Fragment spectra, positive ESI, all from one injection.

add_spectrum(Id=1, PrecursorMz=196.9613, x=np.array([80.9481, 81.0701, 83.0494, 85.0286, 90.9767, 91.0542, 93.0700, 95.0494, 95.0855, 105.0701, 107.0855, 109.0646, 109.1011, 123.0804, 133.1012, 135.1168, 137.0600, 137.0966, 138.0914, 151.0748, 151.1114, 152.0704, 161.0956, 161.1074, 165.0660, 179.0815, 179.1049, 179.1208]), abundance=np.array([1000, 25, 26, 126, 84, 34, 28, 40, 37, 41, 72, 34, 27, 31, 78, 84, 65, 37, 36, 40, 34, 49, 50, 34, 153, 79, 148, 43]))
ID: Reads as inorganic or metal-containing ion. This scan alone may not settle the call. Estimated probability 0.78. Eluted at 0.6 min.

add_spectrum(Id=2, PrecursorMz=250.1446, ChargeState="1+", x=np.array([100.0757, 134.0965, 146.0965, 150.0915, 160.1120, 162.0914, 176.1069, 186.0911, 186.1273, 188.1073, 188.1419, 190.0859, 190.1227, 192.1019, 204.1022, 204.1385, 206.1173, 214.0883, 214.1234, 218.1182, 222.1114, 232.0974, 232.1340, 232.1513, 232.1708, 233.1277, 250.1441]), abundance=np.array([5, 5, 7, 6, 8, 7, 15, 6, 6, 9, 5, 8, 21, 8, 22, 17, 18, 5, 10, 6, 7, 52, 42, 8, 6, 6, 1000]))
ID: The ion is C14H20NO3+. Estimated probability 1.00. Eluted at 0.7 min.
Fragment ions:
  250.1441 precursor
  232.1340 C14H18NO2+
  218.1182 C13H16NO2+
  214.1234 C14H16NO+
  206.1173 C12H16NO2+
  204.1385 C13H18NO+
  204.1022 C12H14NO2+
  192.1019 C11H14NO2+
  190.1227 C12H16NO+
  190.0859 C11H12NO2+
  188.1073 C12H14NO+
  186.1273 C13H16N+
  186.0911 C12H12NO+
  176.1069 C11H14NO+
  162.0914 C10H12NO+
  160.1120 C11H14N+
  150.0915 C9H12NO+
  146.0965 C10H12N+
  134.0965 C9H12N+
  100.0757 C5H10NO+

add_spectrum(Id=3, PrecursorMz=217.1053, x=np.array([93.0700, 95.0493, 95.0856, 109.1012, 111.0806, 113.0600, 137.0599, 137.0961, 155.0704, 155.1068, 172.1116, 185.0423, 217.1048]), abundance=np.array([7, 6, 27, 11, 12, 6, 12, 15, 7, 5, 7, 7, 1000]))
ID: Low-mass fragments fit 155.1068 C9H15O2+, 155.0704 C8H11O3+, 137.0961 C9H13O+, 111.0806 C7H11O+, 109.1012 C8H13+, 95.0856 C7H11+, 95.0493 C6H7O+, 93.0700 C7H9+. Eluted at 0.7 min.

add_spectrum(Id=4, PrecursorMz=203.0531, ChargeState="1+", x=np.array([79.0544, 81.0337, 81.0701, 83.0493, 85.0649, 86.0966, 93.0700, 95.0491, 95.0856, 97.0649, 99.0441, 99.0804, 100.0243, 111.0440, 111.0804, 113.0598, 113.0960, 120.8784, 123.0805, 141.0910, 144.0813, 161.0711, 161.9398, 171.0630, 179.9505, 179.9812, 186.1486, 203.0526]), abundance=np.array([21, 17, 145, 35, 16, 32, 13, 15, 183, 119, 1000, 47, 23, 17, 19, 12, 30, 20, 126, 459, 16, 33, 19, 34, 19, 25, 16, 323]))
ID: Tentative composition C6H12NaO6+. Estimated probability 0.65. Eluted at 0.7 min.
Fragment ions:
  203.0526 precursor
  99.0441 C5H7O2+

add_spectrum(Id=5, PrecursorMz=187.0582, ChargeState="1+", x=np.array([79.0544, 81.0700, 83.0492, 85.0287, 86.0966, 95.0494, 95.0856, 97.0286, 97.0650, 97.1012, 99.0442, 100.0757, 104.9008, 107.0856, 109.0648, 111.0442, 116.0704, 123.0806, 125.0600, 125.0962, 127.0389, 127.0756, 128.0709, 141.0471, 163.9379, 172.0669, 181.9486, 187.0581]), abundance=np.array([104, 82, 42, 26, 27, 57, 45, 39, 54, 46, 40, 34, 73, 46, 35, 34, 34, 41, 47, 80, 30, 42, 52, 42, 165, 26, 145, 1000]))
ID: Low-mass fragments fit 127.0389 C6H7O3+, 109.0648 C7H9O+, 83.0492 C5H7O+. Eluted at 0.7 min.

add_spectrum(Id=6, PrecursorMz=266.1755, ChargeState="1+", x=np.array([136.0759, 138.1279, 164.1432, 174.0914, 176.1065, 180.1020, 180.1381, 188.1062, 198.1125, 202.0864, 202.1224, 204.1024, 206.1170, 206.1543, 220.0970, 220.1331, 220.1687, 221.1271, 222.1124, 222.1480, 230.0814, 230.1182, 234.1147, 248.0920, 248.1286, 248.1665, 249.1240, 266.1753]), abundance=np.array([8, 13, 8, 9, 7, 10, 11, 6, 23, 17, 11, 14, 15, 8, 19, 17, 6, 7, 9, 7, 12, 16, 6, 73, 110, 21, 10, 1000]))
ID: The ion is C15H24NO3+. This scan alone may not settle the call. Eluted at 0.7 min.

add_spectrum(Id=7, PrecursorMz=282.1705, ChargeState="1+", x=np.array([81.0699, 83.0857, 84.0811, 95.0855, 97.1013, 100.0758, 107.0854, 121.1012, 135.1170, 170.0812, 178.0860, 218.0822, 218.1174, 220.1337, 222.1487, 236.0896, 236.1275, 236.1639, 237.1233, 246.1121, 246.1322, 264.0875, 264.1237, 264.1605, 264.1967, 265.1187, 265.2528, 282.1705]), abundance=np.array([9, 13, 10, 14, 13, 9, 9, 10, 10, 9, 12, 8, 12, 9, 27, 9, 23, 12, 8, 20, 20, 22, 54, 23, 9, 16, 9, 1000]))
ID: Tentative composition C15H24NO4+. Estimated probability 0.82. Eluted at 0.7 min.
Fragment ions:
  282.1705 precursor
  264.1605 C15H22NO3+
  236.1639 C14H22NO2+
  236.1275 C13H18NO3+
  222.1487 C13H20NO2+
  220.1337 C13H18NO2+
  218.1174 C13H16NO2+
  178.0860 C10H12NO2+
  170.0812 C8H12NO3+
  135.1170 C10H15+
  121.1012 C9H13+
  107.0854 C8H11+
  100.0758 C5H10NO+
  97.1013 C7H13+
  95.0855 C7H11+
  84.0811 C5H10N+
  83.0857 C6H11+
  81.0699 C6H9+

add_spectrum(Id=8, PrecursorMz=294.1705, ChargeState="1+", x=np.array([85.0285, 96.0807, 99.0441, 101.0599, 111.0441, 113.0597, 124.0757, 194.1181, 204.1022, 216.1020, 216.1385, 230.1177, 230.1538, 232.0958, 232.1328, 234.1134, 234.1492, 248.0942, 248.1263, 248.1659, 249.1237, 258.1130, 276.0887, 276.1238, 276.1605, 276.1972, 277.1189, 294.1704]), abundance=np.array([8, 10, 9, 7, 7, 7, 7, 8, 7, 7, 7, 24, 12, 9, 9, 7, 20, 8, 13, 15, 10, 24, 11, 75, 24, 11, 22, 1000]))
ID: The ion is C16H24NO4+. This scan alone may not settle the call. Eluted at 0.7 min.

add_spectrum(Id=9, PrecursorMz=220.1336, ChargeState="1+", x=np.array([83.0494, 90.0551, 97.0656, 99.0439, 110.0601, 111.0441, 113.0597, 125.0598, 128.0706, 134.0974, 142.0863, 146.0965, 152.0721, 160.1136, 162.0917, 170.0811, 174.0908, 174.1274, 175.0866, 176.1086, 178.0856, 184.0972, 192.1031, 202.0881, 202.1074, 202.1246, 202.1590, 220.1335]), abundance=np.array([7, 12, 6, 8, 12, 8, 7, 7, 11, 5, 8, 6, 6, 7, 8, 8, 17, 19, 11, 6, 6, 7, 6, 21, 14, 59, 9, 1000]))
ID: Likely formula C13H17NO2 ([M+H]+, ion C13H18NO2+). Eluted at 0.7 min.

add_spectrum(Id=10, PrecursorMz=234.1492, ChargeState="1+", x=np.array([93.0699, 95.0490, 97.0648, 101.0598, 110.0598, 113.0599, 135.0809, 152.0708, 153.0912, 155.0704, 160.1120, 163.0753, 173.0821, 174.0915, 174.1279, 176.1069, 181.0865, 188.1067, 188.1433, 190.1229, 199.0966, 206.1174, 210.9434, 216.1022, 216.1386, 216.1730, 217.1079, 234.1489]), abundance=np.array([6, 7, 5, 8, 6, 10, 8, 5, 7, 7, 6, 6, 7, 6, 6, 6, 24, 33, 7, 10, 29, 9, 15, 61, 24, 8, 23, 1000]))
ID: Tentative composition C14H20NO2+. This scan alone may not settle the call. Eluted at 0.7 min.

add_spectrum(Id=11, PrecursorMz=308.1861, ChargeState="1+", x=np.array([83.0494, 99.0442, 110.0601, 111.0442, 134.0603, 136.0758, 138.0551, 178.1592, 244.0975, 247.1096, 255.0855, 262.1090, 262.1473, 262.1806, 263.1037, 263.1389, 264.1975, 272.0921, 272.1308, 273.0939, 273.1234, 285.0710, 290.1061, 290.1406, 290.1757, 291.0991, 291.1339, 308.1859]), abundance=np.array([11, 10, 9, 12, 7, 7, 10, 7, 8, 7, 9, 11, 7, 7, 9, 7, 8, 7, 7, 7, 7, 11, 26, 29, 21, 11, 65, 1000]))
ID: Tentative composition C17H26NO4+. Eluted at 0.7 min.

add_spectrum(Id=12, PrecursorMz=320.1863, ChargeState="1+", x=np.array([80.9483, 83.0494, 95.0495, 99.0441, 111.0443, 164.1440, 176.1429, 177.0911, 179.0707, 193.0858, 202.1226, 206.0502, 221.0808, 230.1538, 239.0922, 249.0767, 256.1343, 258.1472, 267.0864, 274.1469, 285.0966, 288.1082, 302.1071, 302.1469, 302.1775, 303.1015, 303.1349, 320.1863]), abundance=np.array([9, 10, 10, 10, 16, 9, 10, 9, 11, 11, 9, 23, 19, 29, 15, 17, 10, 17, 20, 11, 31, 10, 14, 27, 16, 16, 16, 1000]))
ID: Tentative composition C18H26NO4+. This scan alone may not settle the call. Estimated probability 0.82. Eluted at 0.8 min.
Fragment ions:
  320.1863 precursor
  256.1343 C16H18NO2+
  230.1538 C15H20NO+
  221.0808 C12H13O4+
  202.1226 C13H16NO+
  193.0858 C11H13O3+
  179.0707 C10H11O3+
  177.0911 C11H13O2+
  176.1429 C12H18N+
  164.1440 C11H18N+
  111.0443 C6H7O2+
  99.0441 C5H7O2+
  95.0495 C6H7O+
  83.0494 C5H7O+

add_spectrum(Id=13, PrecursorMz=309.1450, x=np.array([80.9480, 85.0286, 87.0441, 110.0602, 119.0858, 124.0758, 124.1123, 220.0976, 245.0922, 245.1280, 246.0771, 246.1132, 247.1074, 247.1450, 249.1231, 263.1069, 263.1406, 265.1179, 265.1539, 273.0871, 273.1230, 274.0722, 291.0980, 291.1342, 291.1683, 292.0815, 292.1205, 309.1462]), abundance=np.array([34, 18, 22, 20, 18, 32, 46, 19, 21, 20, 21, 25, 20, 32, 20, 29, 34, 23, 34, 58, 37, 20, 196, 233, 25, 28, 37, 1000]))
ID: The ion is C15H21N2O5+. This scan alone may not settle the call. Eluted at 0.8 min.

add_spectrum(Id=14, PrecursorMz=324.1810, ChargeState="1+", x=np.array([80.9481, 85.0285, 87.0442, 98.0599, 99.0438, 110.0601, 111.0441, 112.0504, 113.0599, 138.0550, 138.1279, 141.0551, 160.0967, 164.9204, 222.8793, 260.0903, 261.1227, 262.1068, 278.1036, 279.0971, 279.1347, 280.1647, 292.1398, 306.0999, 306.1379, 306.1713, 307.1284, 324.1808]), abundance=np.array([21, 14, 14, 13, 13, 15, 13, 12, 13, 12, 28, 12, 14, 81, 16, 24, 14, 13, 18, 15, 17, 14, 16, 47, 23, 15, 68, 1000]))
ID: Tentative composition C17H26NO5+. This scan alone may not settle the call. Eluted at 0.8 min.

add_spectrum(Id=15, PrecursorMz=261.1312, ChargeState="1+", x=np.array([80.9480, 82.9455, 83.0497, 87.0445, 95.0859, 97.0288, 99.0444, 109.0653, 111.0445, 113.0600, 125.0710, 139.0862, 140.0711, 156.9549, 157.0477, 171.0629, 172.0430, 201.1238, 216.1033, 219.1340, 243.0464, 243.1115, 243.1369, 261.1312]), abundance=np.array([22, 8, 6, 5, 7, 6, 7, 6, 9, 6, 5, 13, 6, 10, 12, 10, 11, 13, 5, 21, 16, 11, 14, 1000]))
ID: Tentative composition C10H22NaO6+. This scan alone may not settle the call. Eluted at 0.8 min.

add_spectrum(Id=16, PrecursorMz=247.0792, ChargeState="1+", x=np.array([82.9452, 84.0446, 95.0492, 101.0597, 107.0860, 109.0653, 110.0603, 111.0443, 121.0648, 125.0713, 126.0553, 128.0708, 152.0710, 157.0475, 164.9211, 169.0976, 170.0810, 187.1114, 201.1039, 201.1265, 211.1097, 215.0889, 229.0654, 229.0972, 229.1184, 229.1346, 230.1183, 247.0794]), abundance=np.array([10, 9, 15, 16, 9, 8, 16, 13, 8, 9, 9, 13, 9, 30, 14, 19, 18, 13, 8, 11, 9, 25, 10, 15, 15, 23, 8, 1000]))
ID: Tentative composition C8H16NaO7+. Eluted at 0.8 min.

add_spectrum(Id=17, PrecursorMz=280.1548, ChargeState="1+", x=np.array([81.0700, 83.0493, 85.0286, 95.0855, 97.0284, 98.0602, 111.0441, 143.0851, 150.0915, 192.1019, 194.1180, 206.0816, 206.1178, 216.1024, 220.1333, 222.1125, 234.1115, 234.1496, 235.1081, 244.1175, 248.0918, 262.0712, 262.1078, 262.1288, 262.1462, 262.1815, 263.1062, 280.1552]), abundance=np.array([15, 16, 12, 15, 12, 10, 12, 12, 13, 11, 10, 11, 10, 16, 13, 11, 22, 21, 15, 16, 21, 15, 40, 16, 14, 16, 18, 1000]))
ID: The ion is C15H22NO4+. This scan alone may not settle the call. Estimated probability 0.94. Eluted at 0.8 min.
Fragment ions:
  280.1552 precursor
  234.1496 C14H20NO2+
  222.1125 C12H16NO3+
  220.1333 C13H18NO2+
  216.1024 C13H14NO2+
  206.1178 C12H16NO2+
  206.0816 C11H12NO3+
  194.1180 C11H16NO2+
  192.1019 C11H14NO2+
  150.0915 C9H12NO+
  143.0851 C11H11+
  111.0441 C6H7O2+
  98.0602 C5H8NO+
  97.0284 C5H5O2+
  95.0855 C7H11+
  85.0286 C4H5O2+
  83.0493 C5H7O+
  81.0700 C6H9+

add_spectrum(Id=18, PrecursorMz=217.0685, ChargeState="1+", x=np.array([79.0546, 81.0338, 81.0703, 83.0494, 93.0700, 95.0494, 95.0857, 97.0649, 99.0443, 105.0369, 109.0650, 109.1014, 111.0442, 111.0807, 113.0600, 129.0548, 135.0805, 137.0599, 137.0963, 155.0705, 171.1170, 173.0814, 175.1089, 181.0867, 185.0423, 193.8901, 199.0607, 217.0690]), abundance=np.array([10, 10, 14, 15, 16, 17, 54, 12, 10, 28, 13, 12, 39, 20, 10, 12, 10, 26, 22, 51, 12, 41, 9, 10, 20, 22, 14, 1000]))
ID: Likely formula C7H14O6 ([M+Na]+, ion C7H14NaO6+). Eluted at 0.8 min.

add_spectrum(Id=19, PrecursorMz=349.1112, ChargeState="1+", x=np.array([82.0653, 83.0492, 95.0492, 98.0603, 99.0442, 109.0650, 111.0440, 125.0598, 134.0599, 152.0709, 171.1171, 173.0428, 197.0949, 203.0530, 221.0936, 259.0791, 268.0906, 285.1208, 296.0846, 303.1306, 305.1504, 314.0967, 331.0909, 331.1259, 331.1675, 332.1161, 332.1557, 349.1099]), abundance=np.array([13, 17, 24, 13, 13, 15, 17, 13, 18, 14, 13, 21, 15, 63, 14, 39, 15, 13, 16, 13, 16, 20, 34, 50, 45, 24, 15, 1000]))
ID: Tentative composition C12H22NaO10+. This scan alone may not settle the call. Eluted at 0.8 min.

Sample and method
Source given for the study: environmental samples
Acquired on: Q Exactive
Preparation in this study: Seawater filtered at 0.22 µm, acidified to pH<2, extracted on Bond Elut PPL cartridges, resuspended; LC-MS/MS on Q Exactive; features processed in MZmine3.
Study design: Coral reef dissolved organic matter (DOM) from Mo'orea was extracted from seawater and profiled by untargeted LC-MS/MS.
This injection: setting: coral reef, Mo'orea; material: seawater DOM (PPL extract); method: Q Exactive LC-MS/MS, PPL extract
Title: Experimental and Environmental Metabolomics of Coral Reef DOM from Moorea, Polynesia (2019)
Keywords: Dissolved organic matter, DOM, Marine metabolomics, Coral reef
